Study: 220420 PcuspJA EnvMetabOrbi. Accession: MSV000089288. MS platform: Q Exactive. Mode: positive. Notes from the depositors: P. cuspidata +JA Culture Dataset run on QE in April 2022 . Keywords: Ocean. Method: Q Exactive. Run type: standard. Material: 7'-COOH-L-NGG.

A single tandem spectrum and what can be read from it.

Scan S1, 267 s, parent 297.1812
109.065 = 100 <C7H9O+> / 133.101 = 44 <C10H13+> / 137.096 = 27 /
81.070 = 26 <C6H9+> / 119.086 = 21 <C9H11+> / 107.086 = 21 <C8H11+> /
85.065 = 20 <C5H9O+> / 95.049 = 20 <C6H7O+> / 149.096 = 16 <C10H13O+> /
163.112 = 16 <C11H15O+>
Assignment: Ion formula probably C15H25N2O4+. This spectrum alone may not be enough to confirm it.
